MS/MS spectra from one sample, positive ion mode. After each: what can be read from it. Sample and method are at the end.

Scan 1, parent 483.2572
strong (>30%): 123.0415 [C5H8NaO2+] 483.2564 [C23H40NaO9+ precursor] 267.1198 [C12H20NaO5+]
medium (5-30%): 59.0496 [C3H7O+] 167.0676 [C7H12NaO3+] 121.0648 [C8H9O+] 99.0439 [C5H7O2+] 89.0597 [C4H9O2+] 93.0698 [C7H9+] 80.0234 121.1010 [C9H13+] 81.0700 [C6H9+] 125.0960 [C8H13O+] 107.0853 [C8H11+] 165.0905 [C10H13O2+] 133.0857 [C6H13O3+] 167.1064 [C10H15O2+] 95.0491 [C6H7O+] 239.1261 [C11H20NaO4+] 225.1104 [C10H18NaO4+] 227.1278 [C12H19O4+] 123.0804 [C8H11O+]
What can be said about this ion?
Ion formula probably C23H40NaO9+. Another ion of the same compound would help confirm this. Estimated probability 0.63. Elutes at 270 s.

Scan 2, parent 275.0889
strong (>30%): 275.0889 [C13H16NaO5+ precursor]
medium (5-30%): 189.1271 119.0854 [C9H11+] 147.1166 [C11H15+] 257.1899 133.1010 [C10H13+] 159.1167 145.1010 [C11H13+] 131.0854 [C10H11+] 105.0697 [C8H9+] 95.0855 [C7H11+] 107.0854 [C8H11+] 81.0700 [C6H9+] 109.1009 [C8H13+] 93.0697 [C7H9+] 149.0964 [C10H13O+] 91.0541 [C7H7+] 173.1318 147.0803 [C10H11O+] 99.0804 [C6H11O+] 163.1120 [C11H15O+] 177.1268
Identity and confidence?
Ion C13H16NaO5+, likely [M+Na]+ of C13H16O5; structure open. Estimated probability 0.86. Elutes at 271 s.

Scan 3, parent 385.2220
strong (>30%): 95.0855 [C7H11+]
medium (5-30%): 125.0960 [C8H13O+] 97.1011 [C7H13+] 385.2203 [C20H33O7+ precursor] 189.1119 [C9H17O4+] 109.1011 [C8H13+] 67.0545 [C5H7+] 83.0856 [C6H11+] 107.0854 [C8H11+] 227.1276 [C12H19O4+] 123.0803 [C8H11O+] 97.0648 [C6H9O+] 55.0547 [C4H7+] 81.0700 [C6H9+] 93.0699 [C7H9+]
weak (<5%): 111.0807 [C7H11O+] 293.2110 [C18H29O3+] 79.0544 [C6H7+] 141.0909 [C8H13O2+] 71.0859 99.0804 69.0702
Best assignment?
Ion formula probably C20H33O7+. A better scan would help confirm this. Estimated probability 0.84. Elutes at 271 s.

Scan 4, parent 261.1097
strong (>30%): 261.1095 [C13H18NaO4+ precursor]
medium (5-30%): 107.0854 [C8H11+] 233.1900 149.0959 [C10H13O+] 135.0804 [C9H11O+] 93.0698 [C7H9+] 121.1010 [C9H13+] 119.0854 [C9H11+] 95.0854 [C7H11+] 133.1011 [C10H13+] 105.0698 [C8H9+]
weak (<5%): 159.1167 [C12H15+] 81.0700 [C6H9+] 145.1008 [C11H13+] 131.0855 [C10H11+] 215.1790 163.1112 [C11H15O+] 175.1113 [C12H15O+] 67.0545 [C5H7+] 243.1734 187.1115 [C13H15O+] 137.0962 [C9H13O+]
What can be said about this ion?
Ion C13H18NaO4+, likely [M+Na]+ of C13H18O4; structure open. Estimated probability 0.72. Elutes at 272 s.

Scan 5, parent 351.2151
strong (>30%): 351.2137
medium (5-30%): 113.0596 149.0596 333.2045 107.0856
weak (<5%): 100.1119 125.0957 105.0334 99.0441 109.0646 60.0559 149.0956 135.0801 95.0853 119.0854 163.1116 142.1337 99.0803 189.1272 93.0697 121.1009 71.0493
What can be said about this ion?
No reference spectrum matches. No confident formula. Mass differences fit H2O to 333.2045. Small ions: 163.1116 C11H15O+, 149.0956 C10H13O+, 142.1337 C7H16N3+, 135.0801 C9H11O+, 125.0957 C8H13O+, 121.1009 C9H13+, 119.0854 C9H11+, 113.0596 C6H9O2+, 109.0646 C7H9O+, 107.0856 C8H11+, 100.1119 C6H14N+, 99.0803 C6H11O+, 99.0441 C5H7O2+, 95.0853 C7H11+, 93.0697 C7H9+, 71.0493 C4H7O+. Elutes at 272 s.

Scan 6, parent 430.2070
strong (>30%): 149.0597 [C9H9O2+]
medium (5-30%): 89.0597 [C4H9O2+] 115.0389 [C5H7O3+] 193.0856 [C11H13O3+] 125.0962 [C8H13O+] 105.0335 [C7H5O+] 260.1515 203.0910 [C9H15O5+] 60.0561 97.1012 [C7H13+] 113.0595 [C6H9O2+] 189.1116 [C9H17O4+] 247.1172 [C11H19O6+]
weak (<5%): 93.0697 [C7H9+] 71.0494 [C4H7O+] 121.1011 [C9H13+] 107.0854 [C8H11+] 81.0700 [C6H9+] 79.0543 55.0547 412.2292 87.0441
What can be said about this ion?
Ion C20H32NO9+, likely [M+NH4]+ of C20H28O9; structure open. Class: Benzene and substituted derivatives. Estimated probability 0.90. Elutes at 273 s.
Possible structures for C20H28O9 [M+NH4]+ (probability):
- O=C(CCCC(=O)OCCOCCOC(=O)c1ccccc1)OCCOCCO (in silico) (0.13)
- other (0.87)

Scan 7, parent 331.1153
strong (>30%): 331.1156 [C16H20NaO6+ precursor]
medium (5-30%): 99.0440 [C5H7O2+] 131.0854 [C10H11+] 147.1167 [C11H15+]
weak (<5%): 175.0728 [C9H12NaO2+] 149.0961 [C10H13O+] 187.1116 [C13H15O+] 175.1117 [C12H15O+] 71.0493 [C4H7O+] 55.0547 [C4H7+] 109.0645 [C7H9O+] 145.1011 [C11H13+] 313.1800 161.0960 [C11H13O+] 132.0544 119.0854 [C9H11+] 81.0701 [C6H9+] 123.0802 [C8H11O+] 157.1009 [C12H13+] 107.0856 [C8H11+] 137.0595 [C8H9O2+] 133.1011 [C10H13+]
What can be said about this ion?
Ion C16H20NaO6+, likely [M+Na]+ of C16H20O6; structure open. Estimated probability 0.76. Elutes at 274 s.

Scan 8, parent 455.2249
strong (>30%): 455.2246 [C21H36NaO9+ precursor]
medium (5-30%): 211.0939 [C9H16NaO4+] 267.1199 [C12H20NaO5+] 189.1118 [C9H17O4+] 245.1380 [C12H21O5+] 125.0960 [C8H13O+]
weak (<5%): 97.1011 [C7H13+] 171.1013 [C9H15O3+] 83.0855 [C6H11+] 107.0857 [C8H11+] 135.0802 79.0545 67.0546 111.0805 153.0906 119.0856 133.1011 55.0547 143.1068 109.1011
Which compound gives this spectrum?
Ion formula probably C21H36NaO9+. Elutes at 274 s.

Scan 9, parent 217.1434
strong (>30%): 95.0855 [C7H11+] 159.1167 97.1011 [C7H13+] 125.0960 [C8H13O+] 133.1009 [C10H13+] 107.0854 [C8H11+]
medium (5-30%): 157.1010 119.0856 [C9H11+] 69.0701 [C5H9+] 83.0855 [C6H11+] 55.0547 [C4H7+] 217.1427 [C11H21O4+ precursor] 199.1483 79.0543 [C6H7+] 67.0545 [C5H7+] 81.0700 [C6H9+] 105.0695 [C8H9+] 161.0961 147.1168 175.1115 113.0961 [C7H13O+] 143.0853
Best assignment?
Ion C11H21O4+, likely [M+H]+ of C11H20O4; structure open. Estimated probability 0.90. Elutes at 275 s.

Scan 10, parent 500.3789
strong (>30%): 59.0495 [C3H7O+] 117.0909 [C6H13O2+]
medium (5-30%): 175.1328 [C9H19O3+] 57.0339 [C3H5O+]
weak (<5%): 115.0752 233.1745
What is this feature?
Likely PPG (8), CC(O)COC(C)COC(C)COC(C)COC(C)COC(C)COC(C)COC(C)CO (C24H50O9, [M+NH4]+). Class: Organooxygen compounds. Estimated probability 0.72. Elutes at 275 s.
Possible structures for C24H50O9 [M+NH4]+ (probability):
- PPG (8), CC(O)COC(C)COC(C)COC(C)COC(C)COC(C)COC(C)COC(C)CO (0.72)
- CC(O)COC(C)COC(C)COC(C)COCC(C)OCC(C)OCC(C)OCC(C)O (0.06)
- other (0.22)

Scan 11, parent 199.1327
strong (>30%): 158.1539 97.1012 [C7H13+] 55.0547 [C4H7+] 125.0960 [C8H13O+] 107.0854 [C8H11+] 83.0856 [C6H11+]
medium (5-30%): 157.1012 93.0698 [C7H9+] 79.0544 [C6H7+] 69.0701 [C5H9+] 135.0805 [C9H11O+] 67.0545 [C5H7+] 81.0699 [C6H9+] 111.0439 [C6H7O2+] 143.0856 140.0465 69.0338 [C4H5O+] 153.0909 [C9H13O2+] 102.0912 171.1165 97.0648 [C6H9O+] 83.0490 [C5H7O+]
What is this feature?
Composition C11H19O3+; not identified further. Estimated probability 0.99. Elutes at 276 s.

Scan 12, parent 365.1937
strong (>30%): 365.1929 [C18H30NaO6+ precursor]
medium (5-30%): 177.0889 [C9H14NaO2+] 163.1116 [C11H15O+] 161.0962 [C11H13O+] 99.0440 [C5H7O2+] 211.0939 [C9H16NaO4+] 95.0854 [C7H11+] 347.1832 [C18H28NaO5+] 93.0699 [C7H9+] 165.0908 [C10H13O2+]
weak (<5%): 149.0956 [C10H13O+] 71.0494 [C4H7O+] 195.1012 [C11H15O3+] 107.0855 [C8H11+] 273.1855 [C18H25O2+] 109.0646 [C7H9O+] 193.1219 [C12H17O2+] 95.0491 [C6H7O+] 347.2221 145.1010 [C11H13+] 123.0802 [C8H11O+] 111.0803 [C7H11O+]
What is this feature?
Ion formula probably C18H30NaO6+. Estimated probability 0.63. Elutes at 276 s.

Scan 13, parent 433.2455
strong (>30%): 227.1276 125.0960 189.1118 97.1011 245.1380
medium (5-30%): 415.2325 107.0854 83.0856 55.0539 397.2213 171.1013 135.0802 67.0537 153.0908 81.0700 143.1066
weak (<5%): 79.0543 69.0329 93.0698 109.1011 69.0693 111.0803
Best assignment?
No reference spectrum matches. Formula candidates: C22H33N4O5+, score 0.19. Small ions: 171.1013 C9H15O3+, 143.1066 C8H15O2+, 135.0802 C9H11O+, 125.0960 C8H13O+, 107.0854 C8H11+, 97.1011 C7H13+, 83.0856 C6H11+, 81.0700 C6H9+, 67.0537 C5H7+, 55.0539 C4H7+. Elutes at 278 s.

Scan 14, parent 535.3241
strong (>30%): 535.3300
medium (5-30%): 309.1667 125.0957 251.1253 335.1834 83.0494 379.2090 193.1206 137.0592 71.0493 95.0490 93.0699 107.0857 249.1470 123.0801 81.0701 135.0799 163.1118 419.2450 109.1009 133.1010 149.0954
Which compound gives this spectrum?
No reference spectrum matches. No confident formula. Small ions: 163.1118 C11H15O+, 135.0799 C9H11O+, 133.1010 C10H13+, 125.0957 C8H13O+, 123.0801 C8H11O+, 109.1009 C8H13+, 107.0857 C8H11+, 95.0490 C6H7O+, 93.0699 C7H9+, 83.0494 C5H7O+, 81.0701 C6H9+, 71.0493 C4H7O+. Elutes at 278 s.

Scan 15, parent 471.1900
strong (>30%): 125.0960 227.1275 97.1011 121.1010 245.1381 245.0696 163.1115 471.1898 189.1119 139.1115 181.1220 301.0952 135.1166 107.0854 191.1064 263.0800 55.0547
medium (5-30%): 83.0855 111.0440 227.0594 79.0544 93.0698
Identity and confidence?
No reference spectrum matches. No confident formula. Small ions: 163.1115 C11H15O+, 139.1115 C9H15O+, 135.1166 C10H15+, 125.0960 C8H13O+, 121.1010 C9H13+, 111.0440 C6H7O2+, 107.0854 C8H11+, 97.1011 C7H13+, 93.0698 C7H9+, 83.0855 C6H11+, 79.0544 C6H7+, 55.0547 C4H7+. Elutes at 280 s.

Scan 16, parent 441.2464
strong (>30%): 441.2458 [C21H38NaO8+ precursor]
medium (5-30%): 125.0958 [C8H13O+] 97.1010 [C7H13+] 352.1295 225.1109 107.0856 [C8H11+] 133.1013 [C10H13+] 83.0854 [C6H11+] 55.0547 [C4H7+] 81.0699 [C6H9+] 95.0854 [C7H11+] 79.0543 [C6H7+] 161.0961 [C11H13O+] 151.1117 [C10H15O+] 151.0751 [C9H11O2+] 69.0701 [C5H9+] 119.0854 [C9H11+] 281.1370 179.1064 [C11H15O2+] 135.0806 [C9H11O+] 322.1193 109.1011 [C8H13+]
Which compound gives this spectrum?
Ion formula probably C21H38NaO8+. Another ion of the same compound would help confirm this. Estimated probability 0.55. Elutes at 280 s.

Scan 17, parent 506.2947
strong (>30%): 227.1276 [C12H19O4+] 245.1380 [C12H21O5+]
medium (5-30%): 125.0960 [C8H13O+] 471.2585 [C24H39O9+] 189.1118 [C9H17O4+] 283.1534 [C15H23O5+] 301.1639 [C15H25O6+] 163.1116 [C11H15O+] 181.1222 [C11H17O2+] 97.1012 [C7H13+] 191.1067 [C12H15O2+] 453.2466 [C24H37O8+] 121.1011 [C9H13+] 111.0438 [C6H7O2+] 171.1012 [C9H15O3+] 107.0854 [C8H11+] 135.1165 [C10H15+] 139.1115 [C9H15O+] 67.0546 [C5H7+] 109.1010 [C8H13+] 145.1008 [C11H13+] 153.1274 [C10H17O+]
What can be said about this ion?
Ion formula probably C24H44NO10+. Estimated probability 0.88. Elutes at 280 s.

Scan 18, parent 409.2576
strong (>30%): 409.2568 [C23H37O6+ precursor] 60.0560 149.0596 [C9H9O2+] 99.0440 [C5H7O2+]
medium (5-30%): 150.0628 71.0494 [C4H7O+] 125.0961 [C8H13O+] 139.1115 [C9H15O+] 127.1120 [C8H15O+] 181.0854 [C10H13O3+] 107.0853 [C8H11+] 95.0854 [C7H11+] 83.0492 [C5H7O+] 119.0853 [C9H11+] 155.1064 [C9H15O2+] 123.0803 [C8H11O+] 163.1116 [C11H15O+] 93.0699 [C7H9+] 137.0961 [C9H13O+] 205.1224 [C13H17O2+] 135.0805 [C9H11O+] 165.0907 [C10H13O2+]
Identity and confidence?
Ion formula probably C23H37O6+. Another ion of the same compound would help confirm this. Estimated probability 0.67. Elutes at 281 s.

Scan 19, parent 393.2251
strong (>30%): 393.2239 [C20H34NaO6+ precursor]
medium (5-30%): 233.1148 [C12H18NaO3+] 127.1116 [C8H15O+] 125.0959 [C8H13O+] 99.0440 [C5H7O2+] 149.0961 [C10H13O+] 107.0854 [C8H11+] 109.0649 [C7H9O+] 163.1119 [C11H15O+] 119.0852 [C9H11+] 121.1007 [C9H13+] 205.1216 [C13H17O2+] 183.0996 [C8H16NaO3+] 375.2146 [C20H32NaO5+] 123.0801 [C8H11O+] 71.0492 [C4H7O+] 93.0698 [C7H9+] 139.0749 [C8H11O2+] 349.2347 [C19H34NaO4+] 135.0802 [C9H11O+] 95.0853 [C7H11+] 111.0801 [C7H11O+]
Identity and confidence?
Ion formula probably C20H34NaO6+. Another ion of the same compound would help confirm this. Estimated probability 0.87. Elutes at 281 s.

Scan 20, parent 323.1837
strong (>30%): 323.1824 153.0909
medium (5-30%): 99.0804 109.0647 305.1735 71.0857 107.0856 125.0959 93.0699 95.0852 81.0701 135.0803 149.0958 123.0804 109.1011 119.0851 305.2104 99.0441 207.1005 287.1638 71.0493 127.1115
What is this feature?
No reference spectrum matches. No confident formula. Mass differences fit H2O to 305.1735. Small ions: 149.0958 C10H13O+, 135.0803 C9H11O+, 127.1115 C8H15O+, 125.0959 C8H13O+, 123.0804 C8H11O+, 119.0851 C9H11+, 109.1011 C8H13+, 109.0647 C7H9O+, 107.0856 C8H11+, 99.0804 C6H11O+, 99.0441 C5H7O2+, 95.0852 C7H11+, 93.0699 C7H9+, 81.0701 C6H9+, 71.0857 C5H11+, 71.0493 C4H7O+. Elutes at 282 s.

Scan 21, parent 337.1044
strong (>30%): 337.1045 [C18H18NaO5+ precursor] 211.0938
medium (5-30%): 125.0959 [C8H13O+] 167.1062 [C10H15O2+] 149.0568 [C7H10NaO2+] 123.0803 [C8H11O+] 99.0803 [C6H11O+] 81.0699 [C6H9+] 107.0854 [C8H11+] 319.1893 95.0855 [C7H11+] 135.0802 [C9H11O+] 109.0645 [C7H9O+] 291.1951 93.0699 [C7H9+] 121.1011 [C9H13+] 149.0961 [C10H13O+] 151.1118 [C10H15O+]
weak (<5%): 301.1799 133.1015 [C10H13+] 71.0494 [C4H7O+] 319.1543
What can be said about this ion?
Ion formula probably C18H18NaO5+. Estimated probability 0.59. Elutes at 282 s.

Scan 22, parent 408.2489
strong (>30%): 149.0597 [C9H9O2+] 60.0560 139.1116 [C9H15O+]
medium (5-30%): 198.1599 [C10H20N3O+] 211.0963 [C11H15O4+] 105.0335 [C7H5O+] 156.1382 [C9H18NO+]
weak (<5%): 93.0698 [C7H9+] 138.1277 [C9H16N+] 95.0855 121.1012 180.1497 408.2499 [C21H34N3O5+ precursor]
Which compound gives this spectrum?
Ion formula probably C21H34N3O5+. Estimated probability 0.63. Elutes at 282 s.

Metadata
Source given for the study: environmental samples
Mass spectrometer: Q Exactive
Preparation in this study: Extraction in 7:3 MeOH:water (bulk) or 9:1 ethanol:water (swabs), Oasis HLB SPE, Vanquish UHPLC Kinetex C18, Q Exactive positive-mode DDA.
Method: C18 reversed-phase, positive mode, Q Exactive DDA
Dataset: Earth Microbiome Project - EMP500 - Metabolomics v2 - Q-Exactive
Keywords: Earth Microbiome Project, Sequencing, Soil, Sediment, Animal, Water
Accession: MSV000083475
